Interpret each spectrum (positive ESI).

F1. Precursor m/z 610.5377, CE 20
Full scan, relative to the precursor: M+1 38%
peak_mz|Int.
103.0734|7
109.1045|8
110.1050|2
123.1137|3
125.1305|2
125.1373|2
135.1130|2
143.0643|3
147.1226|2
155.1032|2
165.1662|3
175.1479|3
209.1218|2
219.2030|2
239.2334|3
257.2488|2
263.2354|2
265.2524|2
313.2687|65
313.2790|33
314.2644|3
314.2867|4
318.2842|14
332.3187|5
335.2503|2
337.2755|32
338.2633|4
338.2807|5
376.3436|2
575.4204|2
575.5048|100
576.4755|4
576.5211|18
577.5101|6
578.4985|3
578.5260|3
Ion C37H72NO5+, likely [M+NH4]+ of C37H68O5; structure open. Likely class: Glycerolipids. A better scan would help confirm this. RT 308 s.
Peak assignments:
  m/z 575.5048 C37H67O4+
  m/z 337.2755 C21H37O3+
  m/z 314.2867 C22H36N+

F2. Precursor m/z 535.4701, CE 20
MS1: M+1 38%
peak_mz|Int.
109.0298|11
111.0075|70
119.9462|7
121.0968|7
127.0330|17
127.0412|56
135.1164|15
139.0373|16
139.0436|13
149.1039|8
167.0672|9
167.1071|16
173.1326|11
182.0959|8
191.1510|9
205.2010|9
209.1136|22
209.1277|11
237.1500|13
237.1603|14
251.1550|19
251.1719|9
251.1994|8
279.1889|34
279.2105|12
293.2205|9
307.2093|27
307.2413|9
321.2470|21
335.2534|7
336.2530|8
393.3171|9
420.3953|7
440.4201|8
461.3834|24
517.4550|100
Low-mass fragments fit 173.1326 C13H17+, 135.1164 C10H15+, 111.0075 C5H3O3+. RT 308 s.

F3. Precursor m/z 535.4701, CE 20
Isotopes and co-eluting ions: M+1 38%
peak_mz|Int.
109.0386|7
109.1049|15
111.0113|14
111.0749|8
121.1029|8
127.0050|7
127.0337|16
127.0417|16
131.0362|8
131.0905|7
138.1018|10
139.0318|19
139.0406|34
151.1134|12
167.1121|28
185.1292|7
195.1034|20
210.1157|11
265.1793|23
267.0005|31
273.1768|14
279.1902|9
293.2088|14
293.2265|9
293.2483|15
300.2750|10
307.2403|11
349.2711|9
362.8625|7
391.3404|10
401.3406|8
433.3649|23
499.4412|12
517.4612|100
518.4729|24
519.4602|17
Best ion formula, uncertain: C34H63O4+. RT 308 s.

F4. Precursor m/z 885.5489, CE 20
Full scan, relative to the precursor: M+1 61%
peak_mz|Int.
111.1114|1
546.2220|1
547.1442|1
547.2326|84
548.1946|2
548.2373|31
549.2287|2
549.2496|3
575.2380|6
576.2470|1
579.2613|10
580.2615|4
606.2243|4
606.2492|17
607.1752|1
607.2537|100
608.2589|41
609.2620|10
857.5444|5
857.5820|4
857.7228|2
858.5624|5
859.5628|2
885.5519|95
Ion C55H73N4O6+, likely [M+H]+ of C55H72N4O6; structure open. Likely class: Tetrapyrroles and derivatives. RT 309 s.
Chance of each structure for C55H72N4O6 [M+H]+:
  C=CC1=C(C)C2=NC1=CC1=NC(=C(CC)C1=CO)C=c1[nH]c3c(c1C)C(=O)C(C(=O)OC)C=3C1=NC(=C2)C(C)C1CCC(=O)OCC=C(C)CCCC(C)CCCC(C)CCCC(C)C (0.30)
  C=CC1=C(C)C2=NC1=CC1=NC(=CC3=NC4=C(C5=NC(=C2)C(C)C5CCC(=O)OCC=C(C)CCCC(C)CCCC(C)CCCC(C)C)C(O)(C(=O)OC)C(=O)C4=C3C)C(CC)=C1C (0.07)
  C=CC1=C2C=C3N=C(C=c4[nH]c5c(c4C)C(=O)C(C(=O)OC)C=5C4=NC(=CC(=N2)C1=CO)C(C)C4CCC(=O)OCC=C(C)CCCC(C)CCCC(C)CCCC(C)C)C(CC)=C3C (0.04)
  not listed (0.59)
Peak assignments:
  m/z 885.5519 C55H73N4O6+ precursor
  m/z 607.2537 C35H35N4O6+
  m/z 606.2492 C35H34N4O6+•
  m/z 579.2613 C34H35N4O5+
  m/z 547.2326 C33H31N4O4+

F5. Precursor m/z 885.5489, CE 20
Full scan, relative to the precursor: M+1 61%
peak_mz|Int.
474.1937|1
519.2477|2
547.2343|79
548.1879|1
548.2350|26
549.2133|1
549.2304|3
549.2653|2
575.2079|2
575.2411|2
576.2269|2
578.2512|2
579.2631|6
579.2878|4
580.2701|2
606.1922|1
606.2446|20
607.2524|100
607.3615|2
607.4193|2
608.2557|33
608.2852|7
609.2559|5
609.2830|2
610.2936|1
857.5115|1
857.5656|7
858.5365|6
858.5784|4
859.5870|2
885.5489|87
Ion C55H73N4O6+, likely [M+H]+ of C55H72N4O6; structure open. Likely class: Tetrapyrroles and derivatives. RT 310 s.
Chance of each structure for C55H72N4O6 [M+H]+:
  C=CC1=C(C)C2=NC1=CC1=NC(=C(CC)C1=CO)C=c1[nH]c3c(c1C)C(=O)C(C(=O)OC)C=3C1=NC(=C2)C(C)C1CCC(=O)OCC=C(C)CCCC(C)CCCC(C)CCCC(C)C (0.30)
  C=CC1=C(C)C2=NC1=CC1=NC(=CC3=NC4=C(C5=NC(=C2)C(C)C5CCC(=O)OCC=C(C)CCCC(C)CCCC(C)CCCC(C)C)C(O)(C(=O)OC)C(=O)C4=C3C)C(CC)=C1C (0.07)
  C=CC1=C2C=C3N=C(C=c4[nH]c5c(c4C)C(=O)C(C(=O)OC)C=5C4=NC(=CC(=N2)C1=CO)C(C)C4CCC(=O)OCC=C(C)CCCC(C)CCCC(C)CCCC(C)C)C(CC)=C3C (0.04)
  not listed (0.59)
Peak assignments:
  m/z 885.5489 C55H73N4O6+ precursor
  m/z 858.5365 C54H72N3O6+
  m/z 607.2524 C35H35N4O6+
  m/z 606.2446 C35H34N4O6+•
  m/z 579.2631 C34H35N4O5+
  m/z 547.2343 C33H31N4O4+

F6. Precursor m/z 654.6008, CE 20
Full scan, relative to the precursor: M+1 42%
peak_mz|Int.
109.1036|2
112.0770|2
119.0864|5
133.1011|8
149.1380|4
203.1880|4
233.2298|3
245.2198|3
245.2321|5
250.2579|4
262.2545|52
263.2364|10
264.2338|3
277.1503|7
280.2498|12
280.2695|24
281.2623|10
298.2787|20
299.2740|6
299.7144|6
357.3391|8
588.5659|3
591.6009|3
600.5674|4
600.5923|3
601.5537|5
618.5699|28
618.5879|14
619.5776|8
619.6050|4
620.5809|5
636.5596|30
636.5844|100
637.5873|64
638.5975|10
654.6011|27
Best ion formula, uncertain: C40H80NO5+. RT 310 s.

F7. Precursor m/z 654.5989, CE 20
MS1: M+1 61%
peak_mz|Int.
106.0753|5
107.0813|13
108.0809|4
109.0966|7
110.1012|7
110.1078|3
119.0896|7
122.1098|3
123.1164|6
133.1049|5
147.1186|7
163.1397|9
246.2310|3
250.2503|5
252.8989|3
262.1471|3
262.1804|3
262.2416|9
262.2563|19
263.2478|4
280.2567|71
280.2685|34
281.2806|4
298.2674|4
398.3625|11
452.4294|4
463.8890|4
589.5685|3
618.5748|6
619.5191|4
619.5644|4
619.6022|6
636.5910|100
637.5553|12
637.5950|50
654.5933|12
Best ion formula, uncertain: C40H80NO5+. A better scan would help confirm this. RT 312 s.

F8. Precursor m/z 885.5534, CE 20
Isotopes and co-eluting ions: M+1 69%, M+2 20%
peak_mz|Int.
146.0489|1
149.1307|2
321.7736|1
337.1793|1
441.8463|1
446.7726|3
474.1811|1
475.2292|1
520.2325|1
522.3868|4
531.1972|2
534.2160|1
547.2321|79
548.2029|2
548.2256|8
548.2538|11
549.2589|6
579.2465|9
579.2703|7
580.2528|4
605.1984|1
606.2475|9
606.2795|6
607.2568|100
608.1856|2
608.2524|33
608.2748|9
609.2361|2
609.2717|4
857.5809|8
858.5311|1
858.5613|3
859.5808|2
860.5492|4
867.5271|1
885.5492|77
Ion C55H73N4O6+, likely [M+H]+ of C55H72N4O6; structure open. Likely class: Tetrapyrroles and derivatives. RT 312 s.
Chance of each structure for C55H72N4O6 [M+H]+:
  C=CC1=C(C)C2=NC1=CC1=NC(=C(CC)C1=CO)C=c1[nH]c3c(c1C)C(=O)C(C(=O)OC)C=3C1=NC(=C2)C(C)C1CCC(=O)OCC=C(C)CCCC(C)CCCC(C)CCCC(C)C (0.30)
  C=CC1=C(C)C2=NC1=CC1=NC(=CC3=NC4=C(C5=NC(=C2)C(C)C5CCC(=O)OCC=C(C)CCCC(C)CCCC(C)CCCC(C)C)C(O)(C(=O)OC)C(=O)C4=C3C)C(CC)=C1C (0.07)
  C=CC1=C2C=C3N=C(C=c4[nH]c5c(c4C)C(=O)C(C(=O)OC)C=5C4=NC(=CC(=N2)C1=CO)C(C)C4CCC(=O)OCC=C(C)CCCC(C)CCCC(C)CCCC(C)C)C(CC)=C3C (0.04)
  not listed (0.59)
Peak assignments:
  m/z 885.5492 C55H73N4O6+ precursor
  m/z 609.2717 C35H37N4O6+
  m/z 608.2748 C36H38N3O6+
  m/z 607.2568 C35H35N4O6+
  m/z 579.2703 C37H39O6+
  m/z 579.2465 C35H35N2O6+
  m/z 548.2538 C34H34N3O4+
  m/z 547.2321 C33H31N4O4+

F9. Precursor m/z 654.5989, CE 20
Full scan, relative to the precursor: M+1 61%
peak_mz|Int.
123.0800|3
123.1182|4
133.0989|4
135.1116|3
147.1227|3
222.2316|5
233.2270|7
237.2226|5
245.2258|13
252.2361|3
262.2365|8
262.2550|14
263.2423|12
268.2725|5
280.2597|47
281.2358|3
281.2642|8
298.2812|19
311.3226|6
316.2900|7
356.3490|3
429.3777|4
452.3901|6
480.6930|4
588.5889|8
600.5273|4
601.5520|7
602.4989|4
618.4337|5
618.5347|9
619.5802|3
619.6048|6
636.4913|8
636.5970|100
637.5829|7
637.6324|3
A weak lead: Cer 40:1;O4, C40H79NO5, [M+H]+. RT 312 s.
Peak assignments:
  m/z 636.5970 C40H78NO4+
  m/z 601.5520 C40H73O3+
  m/z 262.2550 C18H32N+
  m/z 262.2365 C14H32NO3+
  m/z 245.2258 C18H29+
  m/z 237.2226 C16H29O+
  m/z 233.2270 C17H29+

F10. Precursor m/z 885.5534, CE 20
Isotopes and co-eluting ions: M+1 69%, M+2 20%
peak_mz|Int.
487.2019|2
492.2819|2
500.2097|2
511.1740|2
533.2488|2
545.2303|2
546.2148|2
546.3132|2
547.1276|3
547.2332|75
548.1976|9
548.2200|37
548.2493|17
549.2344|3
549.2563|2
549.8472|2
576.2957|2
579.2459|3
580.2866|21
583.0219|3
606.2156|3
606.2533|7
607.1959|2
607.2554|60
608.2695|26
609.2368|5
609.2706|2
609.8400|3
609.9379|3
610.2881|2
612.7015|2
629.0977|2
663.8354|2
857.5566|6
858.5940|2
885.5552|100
Best ion formula, uncertain: C55H73N4O6+. RT 313 s.
Chance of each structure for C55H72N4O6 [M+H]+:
  Pheophytin-b, C=Cc1c(C)c2cc3nc(c4c5[nH]c(cc6nc(cc1[nH]2)C(C=O)=C6CC)c(C)c5C(=O)C4C(=O)OC)C(CCC(=O)OCC=C(C)CCCC(C)CCCC(C)CCCC(C)C)C3C (0.21)
  C=CC1=C(C)c2cc3[nH]c(c4c5nc(cc6[nH]c(cc1n2)c(C=O)c6CC)C(C)=C5C(=O)C4C(=O)OC)C(CCC(=O)OCC=C(C)CCCC(C)CCCC(C)CCCC(C)C)C3C (0.07)
  CCC1=C(C)c2cc3[nH]c(cc4nc(c5c6[nH]c(cc1n2)c(C)c6C(O)=C5C(=O)OC)C(CCC(=O)OCC=C(C)CCCC(C)CCCC(C)CCCC(C)C)=C4C)c(C)c3C(C)=O (0.05)
  CCC1=C(C)c2cc3[nH]c(cc4nc(c5c6[nH]c(cc1n2)c(C)c6C(=O)C=5C(=O)OC)C(CCC(=O)OCC=C(C)CCCC(C)CCCC(C)CCCC(C)C)=C4C)c(C)c3=C(C)O (0.03)
  not listed (0.64)
Peak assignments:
  m/z 885.5552 C55H73N4O6+ precursor
  m/z 857.5566 C54H73N4O5+
  m/z 607.2554 C35H35N4O6+
  m/z 580.2866 C40H38NO3+
  m/z 548.2200 C33H30N3O5+
  m/z 548.1976 C33H28N2O6+•
  m/z 547.2332 C33H31N4O4+

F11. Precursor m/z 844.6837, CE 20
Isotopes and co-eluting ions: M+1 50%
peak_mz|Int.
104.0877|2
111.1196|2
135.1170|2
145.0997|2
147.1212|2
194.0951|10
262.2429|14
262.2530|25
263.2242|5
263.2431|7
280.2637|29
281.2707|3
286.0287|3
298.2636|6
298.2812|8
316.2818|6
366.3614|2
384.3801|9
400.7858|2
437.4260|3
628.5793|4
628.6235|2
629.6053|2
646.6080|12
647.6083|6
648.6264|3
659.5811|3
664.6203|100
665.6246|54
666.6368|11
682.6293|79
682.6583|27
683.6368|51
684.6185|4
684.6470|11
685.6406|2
A weak lead: HexCer 42:1;O4, C48H93NO10, [M+H]+. RT 316 s.
Peak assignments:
  m/z 684.6470 C42H86NO5+
  m/z 684.6185 C41H82NO6+
  m/z 683.6368 C46H83O3+
  m/z 682.6583 C47H86O2+•
  m/z 682.6293 C42H84NO5+
  m/z 666.6368 C42H84NO4+
  m/z 665.6246 C46H81O2+
  m/z 664.6203 C42H82NO4+
  m/z 647.6083 C46H79O+
  m/z 646.6080 C46H78O+•
  m/z 280.2637 C18H34NO+
  m/z 262.2530 C18H32N+
  m/z 194.0951 C14H12N+

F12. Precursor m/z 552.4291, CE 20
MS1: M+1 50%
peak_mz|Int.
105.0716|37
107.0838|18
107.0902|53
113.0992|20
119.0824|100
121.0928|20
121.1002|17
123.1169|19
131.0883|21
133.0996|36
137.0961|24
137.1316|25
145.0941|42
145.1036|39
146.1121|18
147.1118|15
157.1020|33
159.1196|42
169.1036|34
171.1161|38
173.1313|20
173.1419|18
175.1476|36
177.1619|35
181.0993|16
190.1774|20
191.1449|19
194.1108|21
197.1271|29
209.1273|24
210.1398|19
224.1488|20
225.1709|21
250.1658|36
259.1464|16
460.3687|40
Low-mass fragments fit 157.1020 C12H13+, 147.1118 C6H15N2O2+, 123.1169 C9H15+. RT 316 s.

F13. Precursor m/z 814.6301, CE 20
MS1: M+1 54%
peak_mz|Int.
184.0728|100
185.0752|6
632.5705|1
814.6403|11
Ion C46H89NO8P+, likely [M+H]+ of C46H88NO8P; structure open. Likely class: Glycerophospholipids. RT 317 s.
Peak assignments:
  m/z 814.6403 C46H89NO8P+ precursor
  m/z 184.0728 C5H15NO4P+

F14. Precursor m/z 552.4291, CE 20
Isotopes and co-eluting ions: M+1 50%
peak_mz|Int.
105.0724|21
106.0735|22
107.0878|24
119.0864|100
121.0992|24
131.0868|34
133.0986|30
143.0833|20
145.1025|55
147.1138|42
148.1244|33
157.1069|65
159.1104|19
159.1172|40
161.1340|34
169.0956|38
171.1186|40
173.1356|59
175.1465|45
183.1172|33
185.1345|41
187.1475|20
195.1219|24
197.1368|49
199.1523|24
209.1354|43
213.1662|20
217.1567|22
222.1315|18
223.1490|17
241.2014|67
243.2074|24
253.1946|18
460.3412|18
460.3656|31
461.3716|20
Low-mass fragments fit 159.1172 C12H15+, 119.0864 C9H11+. RT 318 s.

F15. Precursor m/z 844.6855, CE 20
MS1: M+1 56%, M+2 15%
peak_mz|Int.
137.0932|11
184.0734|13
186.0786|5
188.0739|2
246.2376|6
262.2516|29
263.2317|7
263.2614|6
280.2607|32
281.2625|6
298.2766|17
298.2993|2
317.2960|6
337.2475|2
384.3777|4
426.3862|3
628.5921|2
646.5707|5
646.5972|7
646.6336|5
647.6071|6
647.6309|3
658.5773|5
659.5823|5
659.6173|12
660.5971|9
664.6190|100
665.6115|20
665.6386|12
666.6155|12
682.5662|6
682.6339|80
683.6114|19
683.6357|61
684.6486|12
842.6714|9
A weak lead: HexCer 42:1;O4, C48H93NO10, [M+H]+. RT 319 s.
Peak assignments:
  m/z 684.6486 C42H86NO5+
  m/z 683.6357 C46H83O3+
  m/z 682.6339 C42H84NO5+
  m/z 682.5662 C40H76NO7+
  m/z 664.6190 C42H82NO4+
  m/z 659.6173 C40H83O6+
  m/z 659.5823 C39H79O7+
  m/z 646.6336 C46H80N+
  m/z 646.5972 C38H80NO6+
  m/z 262.2516 C18H32N+
  m/z 184.0734 C9H12O4+•

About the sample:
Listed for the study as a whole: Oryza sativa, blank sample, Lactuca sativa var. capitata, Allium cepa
Instrument: Waters Xevo G2 Q-Tof
Sample: growth med: soil (promix and vermiculite); tissue: leaf, stem; organism: Valerianella locusta
Dataset: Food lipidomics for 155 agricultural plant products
